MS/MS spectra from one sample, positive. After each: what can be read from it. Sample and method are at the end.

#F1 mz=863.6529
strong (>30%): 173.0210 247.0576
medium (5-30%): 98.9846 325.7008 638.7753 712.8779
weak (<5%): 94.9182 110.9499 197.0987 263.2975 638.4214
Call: Tentative composition C51H92O8P+. This ion alone may not settle the call. Observed at 21.1 min.

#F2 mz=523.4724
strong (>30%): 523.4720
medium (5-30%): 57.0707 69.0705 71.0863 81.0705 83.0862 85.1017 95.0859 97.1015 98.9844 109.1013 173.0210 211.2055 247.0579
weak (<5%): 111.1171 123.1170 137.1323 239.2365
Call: The ion is C33H63O4+. Likely class: Glycerolipids. Confidence 1.00. Observed at 21.1 min.
Peak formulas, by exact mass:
m/z 57.0707 C4H9+
m/z 69.0705 C5H9+
m/z 71.0863 C5H11+
m/z 81.0705 C6H9+
m/z 83.0862 C6H11+
m/z 85.1017 C6H13+
m/z 95.0859 C7H11+
m/z 97.1015 C7H13+
m/z 109.1013 C8H13+
m/z 111.1171 C8H15+
m/z 123.1170 C9H15+
m/z 137.1323 C10H17+
m/z 523.4720 precursor

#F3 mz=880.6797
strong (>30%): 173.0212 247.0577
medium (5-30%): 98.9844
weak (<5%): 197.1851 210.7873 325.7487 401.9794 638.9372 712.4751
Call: Tentative composition C51H95NO8P+. Observed at 21.2 min.

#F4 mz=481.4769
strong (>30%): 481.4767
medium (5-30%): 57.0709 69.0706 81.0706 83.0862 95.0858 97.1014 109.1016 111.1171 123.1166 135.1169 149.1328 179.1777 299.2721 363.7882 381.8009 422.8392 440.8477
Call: By mass alone: 149.1328 C11H17+, 135.1169 C10H15+, 111.1171 C8H15+, 109.1016 C8H13+, 97.1014 C7H13+, 95.0858 C7H11+, 83.0862 C6H11+, 81.0706 C6H9+, 69.0706 C5H9+. Observed at 21.2 min.

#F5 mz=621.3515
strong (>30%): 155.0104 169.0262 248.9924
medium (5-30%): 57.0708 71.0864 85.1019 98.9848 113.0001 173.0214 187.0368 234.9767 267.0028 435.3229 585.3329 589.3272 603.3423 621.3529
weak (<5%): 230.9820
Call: Ion C27H59O11P2+, likely [M+H]+ of C27H58O11P2; structure open. Confidence 0.94. Observed at 21.5 min.
Peak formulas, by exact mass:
m/z 57.0708 C4H9+
m/z 71.0864 C5H11+
m/z 85.1019 C6H13+
m/z 98.9848 H4O4P+
m/z 113.0001 CH6O4P+
m/z 155.0104 C3H8O5P+
m/z 169.0262 C4H10O5P+
m/z 173.0214 C3H10O6P+
m/z 187.0368 C4H12O6P+
m/z 230.9820 C4H9O7P2+
m/z 585.3329 C27H55O9P2+ loss of 2 H2O
m/z 589.3272 C26H55O10P2+ loss of CH4O
m/z 621.3529 precursor

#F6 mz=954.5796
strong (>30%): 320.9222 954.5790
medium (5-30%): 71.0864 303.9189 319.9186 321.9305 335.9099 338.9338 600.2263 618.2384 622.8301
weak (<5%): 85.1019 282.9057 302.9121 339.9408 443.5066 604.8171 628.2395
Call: By mass alone: 85.1019 C6H13+, 71.0864 C5H11+. Observed at 21.6 min.

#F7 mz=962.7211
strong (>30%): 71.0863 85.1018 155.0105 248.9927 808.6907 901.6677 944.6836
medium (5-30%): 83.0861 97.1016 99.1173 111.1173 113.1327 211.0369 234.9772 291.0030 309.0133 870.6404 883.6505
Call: By mass alone: 113.1327 C8H17+, 111.1173 C8H15+, 99.1173 C7H15+, 97.1016 C7H13+, 85.1018 C6H13+, 83.0861 C6H11+, 71.0863 C5H11+. Observed at 21.6 min.

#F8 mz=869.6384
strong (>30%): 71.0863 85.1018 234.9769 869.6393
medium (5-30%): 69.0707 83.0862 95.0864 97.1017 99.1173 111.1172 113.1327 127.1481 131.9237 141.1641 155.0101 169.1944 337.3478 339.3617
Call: By mass alone: 141.1641 C10H21+, 127.1481 C9H19+, 113.1327 C8H17+, 111.1172 C8H15+, 99.1173 C7H15+, 97.1017 C7H13+, 95.0864 C7H11+, 85.1018 C6H13+, 83.0862 C6H11+, 71.0863 C5H11+, 69.0707 C5H9+. Observed at 21.7 min.

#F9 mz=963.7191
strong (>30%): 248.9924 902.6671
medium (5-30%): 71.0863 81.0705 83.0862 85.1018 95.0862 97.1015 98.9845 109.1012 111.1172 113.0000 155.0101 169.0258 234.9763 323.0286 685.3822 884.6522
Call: By mass alone: 111.1172 C8H15+, 109.1012 C8H13+, 97.1015 C7H13+, 95.0862 C7H11+, 85.1018 C6H13+, 83.0862 C6H11+, 81.0705 C6H9+, 71.0863 C5H11+. Observed at 21.8 min.

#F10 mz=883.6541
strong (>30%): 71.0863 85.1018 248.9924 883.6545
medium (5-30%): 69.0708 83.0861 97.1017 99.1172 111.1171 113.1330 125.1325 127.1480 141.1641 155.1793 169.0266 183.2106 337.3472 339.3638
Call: Tentative composition C47H97O10P2+. This ion alone may not settle the call. Confidence 0.55. Observed at 21.8 min.
Peak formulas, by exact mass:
m/z 69.0708 C5H9+
m/z 71.0863 C5H11+
m/z 83.0861 C6H11+
m/z 85.1018 C6H13+
m/z 97.1017 C7H13+
m/z 99.1172 C7H15+
m/z 111.1171 C8H15+
m/z 113.1330 C8H17+
m/z 125.1325 C9H17+
m/z 127.1480 C9H19+
m/z 141.1641 C10H21+
m/z 155.1793 C11H23+
m/z 169.0266 C4H10O5P+
m/z 183.2106 C13H27+
m/z 337.3472 C23H45O+
m/z 339.3638 C23H47O+
m/z 883.6545 precursor

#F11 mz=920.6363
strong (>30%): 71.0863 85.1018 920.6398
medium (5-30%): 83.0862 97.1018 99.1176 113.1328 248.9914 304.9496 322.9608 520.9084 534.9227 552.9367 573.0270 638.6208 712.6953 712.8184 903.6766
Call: By mass alone: 113.1328 C8H17+, 99.1176 C7H15+, 97.1018 C7H13+, 85.1018 C6H13+, 83.0862 C6H11+, 71.0863 C5H11+. Observed at 21.8 min.

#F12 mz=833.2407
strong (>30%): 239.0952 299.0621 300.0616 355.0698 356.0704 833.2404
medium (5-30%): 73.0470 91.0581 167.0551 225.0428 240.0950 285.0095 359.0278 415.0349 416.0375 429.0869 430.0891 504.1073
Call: Likely siloxane background ion. Confidence 0.95. Observed at 21.8 min.

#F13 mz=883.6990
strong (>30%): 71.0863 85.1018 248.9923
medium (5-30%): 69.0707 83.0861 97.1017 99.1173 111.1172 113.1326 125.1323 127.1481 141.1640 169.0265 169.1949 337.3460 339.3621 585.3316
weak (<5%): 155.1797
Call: By mass alone: 141.1640 C10H21+, 127.1481 C9H19+, 113.1326 C8H17+, 111.1172 C8H15+, 99.1173 C7H15+, 97.1017 C7H13+, 85.1018 C6H13+, 83.0861 C6H11+, 71.0863 C5H11+, 69.0707 C5H9+. Observed at 21.8 min.

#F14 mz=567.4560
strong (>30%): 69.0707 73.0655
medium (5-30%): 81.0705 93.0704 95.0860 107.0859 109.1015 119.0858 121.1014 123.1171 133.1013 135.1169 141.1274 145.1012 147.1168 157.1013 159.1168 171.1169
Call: Tentative composition C41H59O+. Confidence 0.57. Observed at 21.9 min.
Peak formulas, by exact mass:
m/z 69.0707 C5H9+
m/z 73.0655 C4H9O+
m/z 81.0705 C6H9+
m/z 93.0704 C7H9+
m/z 95.0860 C7H11+
m/z 107.0859 C8H11+
m/z 109.1015 C8H13+
m/z 119.0858 C9H11+
m/z 121.1014 C9H13+
m/z 123.1171 C9H15+
m/z 133.1013 C10H13+
m/z 135.1169 C10H15+
m/z 141.1274 C9H17O+
m/z 145.1012 C11H13+
m/z 147.1168 C11H15+
m/z 157.1013 C12H13+
m/z 159.1168 C12H15+
m/z 171.1169 C13H15+
Ranked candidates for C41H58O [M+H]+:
COC(C)(C)CCCC(C)=CC=CC(C)=CC=CC(C)=CC=CC=C(C)C=CC=C(C)C=CC=C(C)C=CC=C(C)C, p=0.12
something else, p=0.88

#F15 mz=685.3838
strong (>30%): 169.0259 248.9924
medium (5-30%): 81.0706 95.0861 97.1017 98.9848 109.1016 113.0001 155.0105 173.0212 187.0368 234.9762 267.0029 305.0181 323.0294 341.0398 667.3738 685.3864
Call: By mass alone: 109.1016 C8H13+, 97.1017 C7H13+, 95.0861 C7H11+, 81.0706 C6H9+. Observed at 22.0 min.

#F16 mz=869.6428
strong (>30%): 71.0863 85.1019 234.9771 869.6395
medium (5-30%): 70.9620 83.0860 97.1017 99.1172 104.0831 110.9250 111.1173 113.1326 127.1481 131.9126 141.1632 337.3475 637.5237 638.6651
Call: By mass alone: 127.1481 C9H19+, 113.1326 C8H17+, 111.1173 C8H15+, 99.1172 C7H15+, 97.1017 C7H13+, 85.1019 C6H13+, 83.0860 C6H11+, 71.0863 C5H11+. Observed at 22.0 min.

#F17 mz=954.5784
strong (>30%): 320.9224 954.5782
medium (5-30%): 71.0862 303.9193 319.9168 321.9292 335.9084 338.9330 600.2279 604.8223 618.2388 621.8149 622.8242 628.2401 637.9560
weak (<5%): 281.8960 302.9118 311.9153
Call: By mass alone: 71.0862 C5H11+. Observed at 22.1 min.

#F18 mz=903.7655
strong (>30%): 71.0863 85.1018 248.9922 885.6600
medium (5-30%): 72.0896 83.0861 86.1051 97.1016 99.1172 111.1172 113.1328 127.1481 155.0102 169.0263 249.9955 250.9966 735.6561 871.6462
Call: By mass alone: 127.1481 C9H19+, 113.1328 C8H17+, 111.1172 C8H15+, 99.1172 C7H15+, 97.1016 C7H13+, 85.1018 C6H13+, 83.0861 C6H11+, 71.0863 C5H11+. Observed at 22.1 min.

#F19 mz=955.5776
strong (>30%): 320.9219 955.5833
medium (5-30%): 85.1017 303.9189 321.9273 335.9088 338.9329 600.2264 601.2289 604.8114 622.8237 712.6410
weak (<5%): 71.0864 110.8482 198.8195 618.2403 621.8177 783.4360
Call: By mass alone: 85.1017 C6H13+, 71.0864 C5H11+. Observed at 22.1 min.

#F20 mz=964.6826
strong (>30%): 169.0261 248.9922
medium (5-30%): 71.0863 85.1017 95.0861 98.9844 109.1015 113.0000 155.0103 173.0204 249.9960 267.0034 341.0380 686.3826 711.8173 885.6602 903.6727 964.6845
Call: By mass alone: 109.1015 C8H13+, 95.0861 C7H11+, 85.1017 C6H13+, 71.0863 C5H11+. Observed at 22.1 min.

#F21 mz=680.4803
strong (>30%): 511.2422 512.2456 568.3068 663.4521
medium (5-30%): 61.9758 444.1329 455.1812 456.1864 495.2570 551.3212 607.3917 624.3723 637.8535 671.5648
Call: Tentative composition C42H67NO4P+. This ion alone may not settle the call. Much of the strong signal is not assigned to this ion. Observed at 22.2 min.

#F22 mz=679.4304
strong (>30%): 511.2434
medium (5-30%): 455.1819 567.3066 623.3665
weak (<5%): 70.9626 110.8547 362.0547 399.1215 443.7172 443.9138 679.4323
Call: Candidate ion formulas, none certain: C52H55+ (score 0.27, explains 59%). Observed at 22.2 min.

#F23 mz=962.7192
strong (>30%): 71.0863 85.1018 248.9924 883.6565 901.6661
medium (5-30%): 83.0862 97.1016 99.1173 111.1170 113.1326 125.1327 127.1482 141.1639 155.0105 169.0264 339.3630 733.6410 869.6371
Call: By mass alone: 141.1639 C10H21+, 127.1482 C9H19+, 125.1327 C9H17+, 113.1326 C8H17+, 111.1170 C8H15+, 99.1173 C7H15+, 97.1016 C7H13+, 85.1018 C6H13+, 83.0862 C6H11+, 71.0863 C5H11+. Observed at 22.6 min.

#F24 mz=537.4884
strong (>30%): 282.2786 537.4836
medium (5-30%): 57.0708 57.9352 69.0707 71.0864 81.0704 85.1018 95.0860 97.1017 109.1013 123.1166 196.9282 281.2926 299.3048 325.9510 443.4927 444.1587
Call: By mass alone: 109.1013 C8H13+, 97.1017 C7H13+, 95.0860 C7H11+, 85.1018 C6H13+, 81.0704 C6H9+, 71.0864 C5H11+, 69.0707 C5H9+. Observed at 22.6 min.

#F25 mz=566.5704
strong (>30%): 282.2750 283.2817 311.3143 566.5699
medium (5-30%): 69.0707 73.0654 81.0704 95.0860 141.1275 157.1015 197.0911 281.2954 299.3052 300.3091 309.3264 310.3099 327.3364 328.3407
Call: The ion is C36H73N2O2+. The selected precursor is its M+1 isotope peak. Observed at 22.7 min.

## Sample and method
Organism or sample type: Natronolimnobius baerhuensis
Mass spectrometer: Q Exactive
Study design: Intact polar lipids of haloarchaea isolated from hypersaline lakes were profiled by LC-MS/MS. Each species or strain was run once, so the design compares organisms without replicates.
Material: archaeal cells, intact polar lipids
Strain: JCM 12253
Title: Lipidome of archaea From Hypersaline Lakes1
